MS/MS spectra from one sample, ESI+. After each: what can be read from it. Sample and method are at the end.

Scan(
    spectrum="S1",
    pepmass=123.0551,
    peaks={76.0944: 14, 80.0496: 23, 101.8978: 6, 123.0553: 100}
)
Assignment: Likely formula C6H6N2O ([M+H]+, ion C6H7N2O+). Confidence 0.83. RT = 572 s Collision energy 50.
Peak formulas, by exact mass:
  123.0553 C6H7N2O+ (precursor)
  80.0496 C5H6N+ loss of HNCO
Structure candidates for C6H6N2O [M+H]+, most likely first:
  Nicotinamide, NC(=O)c1cccnc1 0.43
  Isonicotinamide, NC(=O)c1ccncc1 0.08
  4H-pyrrolo[1,2-e][1,2,5]oxadiazine, C1=NOc2cccn2C1 0.05
  not listed 0.44

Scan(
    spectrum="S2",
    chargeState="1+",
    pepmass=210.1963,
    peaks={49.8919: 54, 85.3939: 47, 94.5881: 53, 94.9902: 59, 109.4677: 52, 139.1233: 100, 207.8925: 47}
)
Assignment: Tentative composition C12H24N3+. This scan alone may not settle the call. Some main peaks are unassigned, so the spectrum may be mixed. RT = 572 s Collision energy 50.

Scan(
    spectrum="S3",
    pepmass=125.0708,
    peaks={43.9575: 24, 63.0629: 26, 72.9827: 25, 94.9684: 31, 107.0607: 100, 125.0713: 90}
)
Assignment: Likely formula C6H8N2O ([M+H]+, ion C6H9N2O+). RT = 572 s Collision energy 50.

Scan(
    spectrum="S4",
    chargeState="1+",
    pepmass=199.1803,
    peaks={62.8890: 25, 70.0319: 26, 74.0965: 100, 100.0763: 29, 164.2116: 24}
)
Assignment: Likely formula C11H22N2O ([M+H]+, ion C11H23N2O+). Confidence 0.75. RT = 572 s Collision energy 50.
Peak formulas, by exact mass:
  100.0763 C5H10NO+ loss of C6H13N
  74.0965 C4H12N+ loss of C7H11NO
Structure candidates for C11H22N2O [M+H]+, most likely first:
  3-cyclohexyl-1,1-diethylurea, CCN(CC)C(=O)NC1CCCCC1 0.37
  not listed 0.63

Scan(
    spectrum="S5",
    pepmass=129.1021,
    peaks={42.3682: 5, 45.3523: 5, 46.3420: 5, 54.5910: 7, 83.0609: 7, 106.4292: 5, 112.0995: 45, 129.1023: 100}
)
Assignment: Likely formula C6H12N2O ([M+H]+, ion C6H13N2O+). Confidence 0.88. RT = 573 s Collision energy 50.
Peak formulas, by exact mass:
  129.1023 C6H13N2O+ (precursor)
  83.0609 C4H7N2+ loss of C2H6O
Structure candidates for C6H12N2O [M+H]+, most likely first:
  1-oxido-4-aza-1-azoniabicyclo[2.2.2]octane, [O-][N+]12CCN(CC1)CC2 0.24
  N-(3,4,5,6-tetrahydro-2H-azepin-7-yl)hydroxylamine, ONC1=NCCCCC1 0.14
  CCC1=NCCCN1O 0.06
  not listed 0.56

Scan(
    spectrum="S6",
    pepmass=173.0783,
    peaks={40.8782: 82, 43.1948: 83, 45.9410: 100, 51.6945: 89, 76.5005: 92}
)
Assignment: Ion formula C6H14NaO4+; adduct and structure open. Another ion of the same compound would help confirm this. Some main peaks are unassigned, so the spectrum may be mixed. RT = 573 s Collision energy 50.

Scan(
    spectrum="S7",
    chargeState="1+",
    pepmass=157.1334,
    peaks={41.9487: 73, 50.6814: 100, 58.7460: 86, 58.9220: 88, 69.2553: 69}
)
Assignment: Ion formula C8H17N2O+; adduct and structure open. This scan alone may not settle the call. Some main peaks are unassigned, so the spectrum may be mixed. RT = 573 s Collision energy 50.

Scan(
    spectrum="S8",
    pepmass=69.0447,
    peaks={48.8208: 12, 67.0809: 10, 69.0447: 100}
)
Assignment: Ion formula C3H5N2+; adduct and structure open. May be an in-source fragment. RT = 573 s Collision energy 50.

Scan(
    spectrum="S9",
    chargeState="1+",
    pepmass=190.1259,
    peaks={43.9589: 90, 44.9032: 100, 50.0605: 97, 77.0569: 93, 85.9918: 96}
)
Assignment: Tentative composition C9H20NOS+. Some main peaks are unassigned, so the spectrum may be mixed. RT = 573 s Collision energy 50.

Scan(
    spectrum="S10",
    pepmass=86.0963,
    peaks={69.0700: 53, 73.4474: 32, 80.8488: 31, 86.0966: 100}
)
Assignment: Ion formula C5H12N+; adduct and structure open. This scan alone may not settle the call. RT = 573 s Collision energy 50.

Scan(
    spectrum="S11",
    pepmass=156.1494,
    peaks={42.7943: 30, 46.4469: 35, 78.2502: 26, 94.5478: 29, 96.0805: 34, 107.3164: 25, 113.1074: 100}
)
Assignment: Likely formula C8H17N3 ([M+H]+, ion C8H18N3+). Some main peaks are unassigned, so the spectrum may be mixed. RT = 573 s Collision energy 50.

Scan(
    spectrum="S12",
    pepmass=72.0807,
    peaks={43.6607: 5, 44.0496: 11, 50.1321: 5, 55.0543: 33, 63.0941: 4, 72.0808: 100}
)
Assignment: Likely formula C4H9N ([M+H]+, ion C4H10N+). Confidence 0.84. RT = 573 s Collision energy 50.
Peak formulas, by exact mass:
  72.0808 C4H10N+ (precursor)
  55.0543 C4H7+ loss of NH3
  44.0496 C2H6N+ loss of C2H4
Structure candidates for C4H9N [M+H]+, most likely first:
  Pyrrolidine, C1CCNC1 0.18
  not listed 0.82

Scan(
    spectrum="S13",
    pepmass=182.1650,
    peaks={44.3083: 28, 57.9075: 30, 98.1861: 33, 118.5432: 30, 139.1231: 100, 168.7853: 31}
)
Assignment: Likely formula C10H19N3 ([M+H]+, ion C10H20N3+). Some main peaks are unassigned, so the spectrum may be mixed. RT = 573 s Collision energy 50.

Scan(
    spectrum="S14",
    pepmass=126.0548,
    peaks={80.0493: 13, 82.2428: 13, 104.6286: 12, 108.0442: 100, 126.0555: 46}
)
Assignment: Likely formula C6H7NO2 ([M+H]+, ion C6H8NO2+). Confidence 0.98. RT = 574 s Collision energy 50.
Peak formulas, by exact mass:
  126.0555 C6H8NO2+ (precursor)
  108.0442 C6H6NO+ loss of H2O
  80.0493 C5H6N+ loss of CH2O2

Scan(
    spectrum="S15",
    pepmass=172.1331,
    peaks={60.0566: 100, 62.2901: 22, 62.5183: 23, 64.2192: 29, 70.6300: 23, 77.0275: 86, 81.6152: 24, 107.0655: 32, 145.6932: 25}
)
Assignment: Tentative composition C9H18NO2+. Some main peaks are unassigned, so the spectrum may be mixed. The spectrum may be mixed. RT = 574 s Collision energy 50.

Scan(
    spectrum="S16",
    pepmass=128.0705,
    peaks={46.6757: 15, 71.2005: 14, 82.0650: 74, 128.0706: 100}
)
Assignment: Likely formula C6H9NO2 ([M+H]+, ion C6H10NO2+). This scan alone may not settle the call. Confidence 0.75. RT = 574 s Collision energy 50.
Peak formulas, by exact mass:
  128.0706 C6H10NO2+ (precursor)
  82.0650 C5H8N+ loss of CH2O2
Structure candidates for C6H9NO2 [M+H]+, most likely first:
  4-Methylene-proline, C=C1CNC(C(=O)O)C1 0.08
  2,3,4,5-tetrahydropyridine-2-carboxylic acid, O=C(O)C1CCCC=N1 0.04
  not listed 0.88

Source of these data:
Source: Homo sapiens (uninfected)
Mass spectrometer: Thermo Orbitrap Exploris 240
Run details: treatment: vehicle (DMSO); time: 8 h; health: uninfected; material: red blood cells; chromatography: HILIC; Atlantis Premier BEH Z-HILIC (100 x 2.1mm, 1.7um)
Title: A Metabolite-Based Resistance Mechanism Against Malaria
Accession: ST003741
